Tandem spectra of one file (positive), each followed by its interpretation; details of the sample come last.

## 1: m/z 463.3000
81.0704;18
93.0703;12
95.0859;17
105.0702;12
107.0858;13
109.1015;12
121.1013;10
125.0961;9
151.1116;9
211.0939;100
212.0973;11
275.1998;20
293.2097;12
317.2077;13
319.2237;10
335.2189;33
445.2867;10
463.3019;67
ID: Fragments with one fitting formula: 109.1015 C8H13+, 107.0858 C8H11+, 105.0702 C8H9+, 95.0859 C7H11+, 93.0703 C7H9+, 81.0704 C6H9+. It comes off at 327 s.

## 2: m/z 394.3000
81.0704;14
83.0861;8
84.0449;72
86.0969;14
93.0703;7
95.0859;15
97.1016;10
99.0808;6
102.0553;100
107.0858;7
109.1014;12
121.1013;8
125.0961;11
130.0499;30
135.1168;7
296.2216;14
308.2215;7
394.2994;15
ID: Fragments with one fitting formula: 135.1168 C10H15+, 130.0499 C5H8NO3+, 109.1014 C8H13+, 107.0858 C8H11+, 102.0553 C4H8NO2+, 99.0808 C6H11O+, 97.1016 C7H13+, 95.0859 C7H11+, 93.0703 C7H9+, 86.0969 C5H12N+, 84.0449 C4H6NO+, 83.0861 C6H11+, 81.0704 C6H9+. Candidate ion formulas, none certain: C20H44NO4S+ 0.08. It comes off at 327 s.

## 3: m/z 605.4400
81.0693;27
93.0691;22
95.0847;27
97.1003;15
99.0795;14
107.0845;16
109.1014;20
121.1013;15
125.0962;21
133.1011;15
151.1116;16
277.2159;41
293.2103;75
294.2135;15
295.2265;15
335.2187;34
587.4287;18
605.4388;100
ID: Composition C36H61O7+; not identified further. It comes off at 327 s.
Peak formulas, by exact mass: 81.0693 C6H9+; 93.0691 C7H9+; 109.1014 C8H13+; 151.1116 C10H15O+; 277.2159 C18H29O2+; 295.2265 C18H31O3+; 605.4388 C36H61O7+ (precursor)

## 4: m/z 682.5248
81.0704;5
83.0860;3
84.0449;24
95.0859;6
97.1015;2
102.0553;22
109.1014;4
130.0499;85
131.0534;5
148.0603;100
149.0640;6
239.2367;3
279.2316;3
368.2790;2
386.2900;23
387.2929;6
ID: Fragments with one fitting formula: 130.0499 C5H8NO3+, 102.0553 C4H8NO2+, 95.0859 C7H11+, 84.0449 C4H6NO+. It comes off at 325 s.

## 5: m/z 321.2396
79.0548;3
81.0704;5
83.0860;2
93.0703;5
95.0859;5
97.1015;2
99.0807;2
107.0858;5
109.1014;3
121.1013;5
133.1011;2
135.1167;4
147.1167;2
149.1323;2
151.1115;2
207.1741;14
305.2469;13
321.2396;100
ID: Ion formula probably C18H34NaO3+. This scan alone may not settle the call. It comes off at 328 s.
Peak formulas, by exact mass: 79.0548 C6H7+; 81.0704 C6H9+; 83.0860 C6H11+; 93.0703 C7H9+; 95.0859 C7H11+; 97.1015 C7H13+; 99.0807 C6H11O+; 107.0858 C8H11+; 109.1014 C8H13+; 135.1167 C10H15+; 147.1167 C11H15+; 149.1323 C11H17+; 151.1115 C10H15O+; 207.1741 C14H23O+; 321.2396 C18H34NaO3+ (precursor)

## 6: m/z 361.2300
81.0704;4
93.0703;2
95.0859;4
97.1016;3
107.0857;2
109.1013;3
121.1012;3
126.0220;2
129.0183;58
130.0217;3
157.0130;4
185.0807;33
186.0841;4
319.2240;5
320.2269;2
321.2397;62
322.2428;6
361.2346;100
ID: Fragments with one fitting formula: 109.1013 C8H13+, 95.0859 C7H11+, 81.0704 C6H9+. It comes off at 329 s.

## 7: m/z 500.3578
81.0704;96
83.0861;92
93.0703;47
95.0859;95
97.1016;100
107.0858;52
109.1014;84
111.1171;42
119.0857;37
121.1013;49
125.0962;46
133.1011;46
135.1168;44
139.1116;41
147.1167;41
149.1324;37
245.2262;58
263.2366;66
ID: C27H50NO7+; most likely C27H46O7 as [M+NH4]+. No structure assigned. It comes off at 330 s.
Peak formulas, by exact mass: 81.0704 C6H9+; 83.0861 C6H11+; 93.0703 C7H9+; 95.0859 C7H11+; 97.1016 C7H13+; 107.0858 C8H11+; 109.1014 C8H13+; 111.1171 C8H15+; 119.0857 C9H11+; 135.1168 C10H15+; 139.1116 C9H15O+; 147.1167 C11H15+; 149.1324 C11H17+; 245.2262 C18H29+; 263.2366 C18H31O+

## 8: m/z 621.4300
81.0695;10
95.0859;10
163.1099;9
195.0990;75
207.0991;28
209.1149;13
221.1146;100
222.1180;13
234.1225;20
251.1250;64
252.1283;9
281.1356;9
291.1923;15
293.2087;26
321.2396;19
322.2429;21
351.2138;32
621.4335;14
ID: Fragments with one fitting formula: 95.0859 C7H11+, 81.0695 C6H9+. It comes off at 329 s.

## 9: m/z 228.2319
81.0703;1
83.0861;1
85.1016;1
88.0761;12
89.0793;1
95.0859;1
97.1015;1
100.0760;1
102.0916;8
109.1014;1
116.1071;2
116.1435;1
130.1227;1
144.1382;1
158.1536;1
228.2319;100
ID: Likely Tetradecanamide, CCCCCCCCCCCCCC(N)=O or a close isomer (C14H29NO, [M+H]+). Class: Fatty Acyls. It comes off at 324 s.
Candidates for C14H29NO [M+H]+, with the chance of each: 0.81 Tetradecanamide, CCCCCCCCCCCCCC(N)=O; 0.19 something else
Peak formulas, by exact mass: 81.0703 C6H9+; 83.0861 C6H11+; 85.1016 C6H13+; 88.0761 C4H10NO+; 95.0859 C7H11+; 97.1015 C7H13+; 100.0760 C5H10NO+; 102.0916 C5H12NO+; 109.1014 C8H13+; 116.1071 C6H14NO+; 116.1435 C7H18N+; 130.1227 C7H16NO+ (loss of C7H14); 144.1382 C8H18NO+ (loss of C6H12); 158.1536 C9H20NO+ (loss of C5H10); 228.2319 C14H30NO+ (precursor)

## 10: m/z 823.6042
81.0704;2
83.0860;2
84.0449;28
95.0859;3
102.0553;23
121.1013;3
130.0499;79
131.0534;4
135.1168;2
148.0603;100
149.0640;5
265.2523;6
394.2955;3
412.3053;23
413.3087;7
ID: Tentatively the lipid FA 18:1 amide of glutamic acid (C23H41NO5, [2M+H]+). Another ion of the same compound would help confirm this. It comes off at 328 s.
Peak formulas, by exact mass: 84.0449 C4H6NO+; 102.0553 C4H8NO2+; 130.0499 C5H8NO3+; 148.0603 C5H10NO4+; 265.2523 C18H33O+; 412.3053 C23H42NO5+

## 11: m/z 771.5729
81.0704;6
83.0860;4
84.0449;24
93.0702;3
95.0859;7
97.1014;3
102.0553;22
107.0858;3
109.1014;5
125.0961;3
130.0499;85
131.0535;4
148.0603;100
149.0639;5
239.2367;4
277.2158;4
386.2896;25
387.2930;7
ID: Likely N-Palmitoyl glutamic acid, CCCCCCCCCCCCCCCC(=O)NC(CCC(=O)O)C(=O)O or a close isomer (C21H39NO5, [2M+H]+). Class: Carboxylic acids and derivatives. Another ion of the same compound would help confirm this. It comes off at 326 s.
Peak formulas, by exact mass: 81.0704 C6H9+; 84.0449 C4H6NO+; 95.0859 C7H11+; 102.0553 C4H8NO2+; 109.1014 C8H13+; 130.0499 C5H8NO3+; 148.0603 C5H10NO4+; 386.2896 C21H40NO5+

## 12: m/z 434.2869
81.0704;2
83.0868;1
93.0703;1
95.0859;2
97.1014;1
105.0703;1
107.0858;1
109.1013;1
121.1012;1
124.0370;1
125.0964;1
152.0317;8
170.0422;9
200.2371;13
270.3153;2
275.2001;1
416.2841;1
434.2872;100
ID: Tentatively the lipid FA 18:1 amide of glutamic acid (C23H41NO5, [M+Na]+). Another ion of the same compound would help confirm this. It comes off at 326 s.
Peak formulas, by exact mass: 81.0704 C6H9+; 93.0703 C7H9+; 95.0859 C7H11+; 97.1014 C7H13+; 105.0703 C8H9+; 107.0858 C8H11+; 109.1013 C8H13+; 124.0370 C4H7NNaO2+; 152.0317 C5H7NNaO3+; 170.0422 C5H9NNaO4+; 200.2371 C13H30N+; 275.2001 C18H27O2+; 434.2872 C23H41NNaO5+ (precursor)

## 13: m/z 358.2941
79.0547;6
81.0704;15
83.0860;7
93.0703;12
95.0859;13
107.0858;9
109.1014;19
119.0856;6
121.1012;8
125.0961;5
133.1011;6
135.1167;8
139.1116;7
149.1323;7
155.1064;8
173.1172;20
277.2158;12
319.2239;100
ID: Composition C20H40NO4+; not identified further. Some main peaks are unassigned, so the spectrum may be mixed. It comes off at 325 s.

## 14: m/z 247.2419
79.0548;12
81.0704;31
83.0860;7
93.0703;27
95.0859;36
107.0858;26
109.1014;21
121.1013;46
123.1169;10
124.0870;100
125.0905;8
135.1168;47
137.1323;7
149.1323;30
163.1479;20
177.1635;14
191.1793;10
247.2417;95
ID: Composition C18H31+; not identified further. It comes off at 326 s.
Candidates, with the chance of each: 0.16 octadeca-7,9,12-trien-6-ol, CCCCCC=CCC=CC=CC(O)CCCCC as [M+H-H2O]+; 0.08 octadeca-9,12,15-trien-8-ol, CCC=CCC=CCC=CC(O)CCCCCCC as [M+H-H2O]+; 0.06 octadeca-3,6,9,12-tetraene, CCC=CCC=CCC=CCC=CCCCCC as [M+H]+; 0.70 something else
Peak formulas, by exact mass: 79.0548 C6H7+; 81.0704 C6H9+; 83.0860 C6H11+; 93.0703 C7H9+; 95.0859 C7H11+; 107.0858 C8H11+; 109.1014 C8H13+; 123.1169 C9H15+; 135.1168 C10H15+; 137.1323 C10H17+; 149.1323 C11H17+ (loss of C7H14); 163.1479 C12H19+ (loss of C6H12); 177.1635 C13H21+ (loss of C5H10); 191.1793 C14H23+ (loss of C4H8); 247.2417 C18H31+ (precursor)

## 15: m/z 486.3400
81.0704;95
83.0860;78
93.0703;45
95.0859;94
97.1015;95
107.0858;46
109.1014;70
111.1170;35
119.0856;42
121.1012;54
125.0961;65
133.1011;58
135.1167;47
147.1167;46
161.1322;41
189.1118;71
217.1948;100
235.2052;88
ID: Fragments with one fitting formula: 161.1322 C12H17+, 147.1167 C11H15+, 135.1167 C10H15+, 119.0856 C9H11+, 111.1170 C8H15+, 109.1014 C8H13+, 107.0858 C8H11+, 97.1015 C7H13+, 95.0859 C7H11+, 93.0703 C7H9+, 83.0860 C6H11+, 81.0704 C6H9+. Candidate ion formulas, none certain: C24H49NNaO7+ 0.13. It comes off at 324 s.

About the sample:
Species named by the depositors: Homo sapiens
MS platform: Q Exactive
Preparation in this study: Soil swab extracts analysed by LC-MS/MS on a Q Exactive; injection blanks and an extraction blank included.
Setting: pine forest
Health: post rupture
Treatment: corpse decomposition
Material: soil beneath corpse left hip
Time: 14 days since placement
Data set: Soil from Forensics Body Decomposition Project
